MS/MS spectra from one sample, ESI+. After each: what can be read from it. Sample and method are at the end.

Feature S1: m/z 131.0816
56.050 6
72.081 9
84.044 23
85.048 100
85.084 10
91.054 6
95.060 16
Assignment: C5H11N2O2+; most likely C5H10N2O2 as [M+H]+. No structure assigned. Some main peaks are unassigned, so the spectrum may be mixed. RT = 323 s

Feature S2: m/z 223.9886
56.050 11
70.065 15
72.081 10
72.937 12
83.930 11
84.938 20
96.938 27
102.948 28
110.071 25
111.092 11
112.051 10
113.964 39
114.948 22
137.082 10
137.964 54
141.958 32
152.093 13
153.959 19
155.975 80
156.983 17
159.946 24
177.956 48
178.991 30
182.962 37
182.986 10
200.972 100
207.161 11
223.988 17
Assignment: Reads as inorganic or metal-containing ion. A better scan would help confirm this. Confidence 0.78. RT = 324 s

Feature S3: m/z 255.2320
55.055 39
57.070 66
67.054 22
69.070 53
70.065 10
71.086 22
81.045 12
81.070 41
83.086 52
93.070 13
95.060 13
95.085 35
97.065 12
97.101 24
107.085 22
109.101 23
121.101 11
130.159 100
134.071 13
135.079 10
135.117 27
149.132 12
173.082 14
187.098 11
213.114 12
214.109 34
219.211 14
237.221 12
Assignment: Composition C16H31O2+; not identified further. Likely class: Fatty Acyls. Confidence 1.00. RT = 324 s.
Peak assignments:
55.055: C4H7+
57.070: C4H9+
67.054: C5H7+
69.070: C5H9+
71.086: C5H11+
81.070: C6H9+
83.086: C6H11+
93.070: C7H9+
95.085: C7H11+
97.065: C6H9O+
97.101: C7H13+
107.085: C8H11+
109.101: C8H13+
121.101: C9H13+
135.117: C10H15+
219.211: C16H27+
237.221: C16H29O+

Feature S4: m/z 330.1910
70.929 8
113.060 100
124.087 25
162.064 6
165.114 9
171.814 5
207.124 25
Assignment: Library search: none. No formula scored well. By mass alone: 165.114 C8H13N4+, 124.087 C6H10N3+, 113.060 C6H9O2+. RT = 324 s

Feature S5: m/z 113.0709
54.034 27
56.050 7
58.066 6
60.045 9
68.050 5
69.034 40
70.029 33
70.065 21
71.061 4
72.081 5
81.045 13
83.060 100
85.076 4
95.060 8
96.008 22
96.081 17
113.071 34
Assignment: C5H9N2O+; most likely C5H8N2O as [M+H]+. No structure assigned. Confidence 0.73. RT = 325 s.
Ranked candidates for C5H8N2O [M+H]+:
2H-pyrimidin-1-ylmethanol, OCN1C=CC=NC1 13%
none of these 87%
Peak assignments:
54.034: C3H4N+
56.050: C3H6N+
58.066: C3H8N+
60.045: C2H6NO+
68.050: C4H6N+
69.034: C4H5O+
70.029: C3H4NO+
70.065: C4H8N+
71.061: C3H7N2+
81.045: C4H5N2+
83.060: C4H7N2+
85.076: C4H9N2+
95.060: C5H7N2+
113.071: C5H9N2O+ (precursor)

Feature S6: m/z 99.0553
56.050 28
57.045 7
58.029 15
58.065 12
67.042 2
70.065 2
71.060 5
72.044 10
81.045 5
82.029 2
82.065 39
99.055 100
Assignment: Composition C4H7N2O+; not identified further. Confidence 1.00. RT = 326 s.
Peak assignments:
56.050: C3H6N+
57.045: C2H5N2+
58.029: C2H4NO+
71.060: C3H7N2+
72.044: C3H6NO+
81.045: C4H5N2+
82.029: C4H4NO+
99.055: C4H7N2O+ (precursor)

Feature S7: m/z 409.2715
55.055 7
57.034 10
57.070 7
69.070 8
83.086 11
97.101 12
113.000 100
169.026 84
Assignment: C20H42O6P+; most likely C20H41O6P as [M+H]+. No structure assigned. Confidence 0.90. RT = 329 s.
Ranked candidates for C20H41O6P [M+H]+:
CCCCCCCCCCCCCCCC1OCC(COP(=O)(O)OC)O1 (in silico) 19%
none of these 81%
Peak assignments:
55.055: C4H7+
57.034: C3H5O+
57.070: C4H9+
69.070: C5H9+
83.086: C6H11+
97.101: C7H13+
113.000: CH6O4P+
169.026: C4H10O5P+

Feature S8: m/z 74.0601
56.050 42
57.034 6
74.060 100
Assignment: C3H8NO+; most likely C3H7NO as [M+H]+. No structure assigned. Confidence 0.94. RT = 330 s.
Ranked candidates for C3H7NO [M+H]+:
Aminoacetone, CC(=O)CN 42%
Acetone oxime, CC(C)=NO 6%
N-Methylacetamide, CNC(C)=O 3%
3-Aminopropanal, NCCC=O 3%
none of these 46%
Peak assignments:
56.050: C3H6N+
57.034: C3H5O+
74.060: C3H8NO+ (precursor)

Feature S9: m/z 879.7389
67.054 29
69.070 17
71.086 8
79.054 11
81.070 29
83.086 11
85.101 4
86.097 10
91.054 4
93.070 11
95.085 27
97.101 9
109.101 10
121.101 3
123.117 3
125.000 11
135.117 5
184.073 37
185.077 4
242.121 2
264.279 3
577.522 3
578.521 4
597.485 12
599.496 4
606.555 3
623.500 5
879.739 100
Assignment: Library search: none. No formula scored well. By mass alone: 135.117 C10H15+, 123.117 C9H15+, 121.101 C9H13+, 109.101 C8H13+, 97.101 C7H13+, 95.085 C7H11+, 93.070 C7H9+, 91.054 C7H7+, 86.097 C5H12N+, 85.101 C6H13+, 83.086 C6H11+, 81.070 C6H9+, 79.054 C6H7+, 71.086 C5H11+, 69.070 C5H9+, 67.054 C5H7+. RT = 331 s

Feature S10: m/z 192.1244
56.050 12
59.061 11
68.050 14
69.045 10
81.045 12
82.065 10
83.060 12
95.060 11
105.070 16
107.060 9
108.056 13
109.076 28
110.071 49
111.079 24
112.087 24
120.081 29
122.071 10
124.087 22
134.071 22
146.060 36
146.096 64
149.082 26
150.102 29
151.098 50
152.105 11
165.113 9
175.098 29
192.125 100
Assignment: Ion formula probably C9H14N5+. Confidence 0.78. RT = 332 s.
Peak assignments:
56.050: C3H6N+
59.061: C2H7N2+
68.050: C4H6N+
69.045: C3H5N2+
81.045: C4H5N2+
82.065: C5H8N+
83.060: C4H7N2+
95.060: C5H7N2+
107.060: C6H7N2+
108.056: C5H6N3+
109.076: C6H9N2+
110.071: C5H8N3+
112.087: C5H10N3+
122.071: C6H8N3+
124.087: C6H10N3+
134.071: C7H8N3+
149.082: C7H9N4+
150.102: C8H12N3+
151.098: C7H11N4+
152.105: C7H12N4+•
165.113: C8H13N4+
175.098: C9H11N4+
192.125: C9H14N5+ (precursor)

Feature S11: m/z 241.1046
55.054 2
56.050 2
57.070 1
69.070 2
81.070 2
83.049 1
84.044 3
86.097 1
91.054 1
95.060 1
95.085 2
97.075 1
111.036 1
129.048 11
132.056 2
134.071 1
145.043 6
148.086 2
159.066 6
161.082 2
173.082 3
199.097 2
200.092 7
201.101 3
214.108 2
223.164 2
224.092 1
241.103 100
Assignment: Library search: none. No formula scored well. By mass alone: 173.082 C9H9N4+, 148.086 C8H10N3+, 134.071 C7H8N3+, 132.056 C7H6N3+, 97.075 C5H9N2+, 95.085 C7H11+, 95.060 C5H7N2+, 91.054 C7H7+, 86.097 C5H12N+, 84.044 C4H6NO+, 83.049 C5H7O+, 81.070 C6H9+, 69.070 C5H9+, 57.070 C4H9+, 56.050 C3H6N+, 55.054 C4H7+. RT = 332 s

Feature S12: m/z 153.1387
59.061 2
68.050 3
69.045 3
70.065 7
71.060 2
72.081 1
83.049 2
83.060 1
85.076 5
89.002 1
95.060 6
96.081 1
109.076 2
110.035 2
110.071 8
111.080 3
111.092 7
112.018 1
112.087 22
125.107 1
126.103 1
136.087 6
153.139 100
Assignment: Composition C9H17N2+; not identified further. RT = 333 s

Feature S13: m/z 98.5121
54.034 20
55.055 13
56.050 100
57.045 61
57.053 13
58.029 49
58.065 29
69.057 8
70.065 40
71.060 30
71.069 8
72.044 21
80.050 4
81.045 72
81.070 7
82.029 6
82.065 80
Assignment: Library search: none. No formula scored well. RT = 334 s

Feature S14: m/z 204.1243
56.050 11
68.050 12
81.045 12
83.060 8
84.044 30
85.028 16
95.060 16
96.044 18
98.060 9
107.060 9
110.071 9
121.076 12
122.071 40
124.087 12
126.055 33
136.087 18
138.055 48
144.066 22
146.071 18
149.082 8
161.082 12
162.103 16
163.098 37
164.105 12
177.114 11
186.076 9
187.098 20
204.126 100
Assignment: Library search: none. No formula scored well. Precursor loses NH3 to 187.098, HCN to 177.114. By mass alone: 163.098 C8H11N4+, 162.103 C9H12N3+, 161.082 C8H9N4+, 149.082 C7H9N4+, 146.071 C8H8N3+, 144.066 C6H10NO3+, 136.087 C7H10N3+, 124.087 C6H10N3+, 122.071 C6H8N3+, 121.076 C7H9N2+, 110.071 C5H8N3+, 107.060 C6H7N2+, 98.060 C5H8NO+, 95.060 C5H7N2+, 85.028 C4H5O2+, 84.044 C4H6NO+, 83.060 C4H7N2+, 81.045 C4H5N2+, 68.050 C4H6N+, 56.050 C3H6N+. RT = 335 s

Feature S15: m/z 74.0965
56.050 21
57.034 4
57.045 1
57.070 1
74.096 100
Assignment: Ion formula probably C4H12N+. RT = 336 s

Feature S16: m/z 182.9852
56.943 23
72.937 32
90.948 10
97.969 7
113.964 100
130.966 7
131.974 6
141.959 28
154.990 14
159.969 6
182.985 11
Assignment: Reads as inorganic or metal-containing ion. Confidence 0.80. RT = 339 s

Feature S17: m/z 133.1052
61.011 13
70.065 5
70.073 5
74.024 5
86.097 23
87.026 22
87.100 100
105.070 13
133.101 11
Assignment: Composition C6H14NO2+; not identified further. What was isolated is the M+1 isotope of that ion. RT = 339 s

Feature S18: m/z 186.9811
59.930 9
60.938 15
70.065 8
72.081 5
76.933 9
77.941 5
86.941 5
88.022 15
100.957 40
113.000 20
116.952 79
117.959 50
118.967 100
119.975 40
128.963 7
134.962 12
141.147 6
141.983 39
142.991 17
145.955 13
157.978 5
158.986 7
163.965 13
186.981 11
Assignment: Reads as inorganic or metal-containing ion. Confidence 0.80. RT = 341 s

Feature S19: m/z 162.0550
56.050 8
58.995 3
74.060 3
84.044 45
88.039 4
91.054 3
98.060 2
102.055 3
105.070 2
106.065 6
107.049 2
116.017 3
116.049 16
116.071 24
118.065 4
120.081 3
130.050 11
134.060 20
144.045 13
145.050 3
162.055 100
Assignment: C9H8NO2+; most likely C9H7NO2 as [M+H]+. No structure assigned. RT = 342 s

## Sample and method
Instrument: Q Exactive
Study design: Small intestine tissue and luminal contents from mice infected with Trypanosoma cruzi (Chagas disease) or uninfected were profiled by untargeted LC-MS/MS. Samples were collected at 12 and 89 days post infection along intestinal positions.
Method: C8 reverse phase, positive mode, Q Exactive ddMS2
Run type: pooled QC
Data set: Mice GIMap Small-Intestine Positive
Accession: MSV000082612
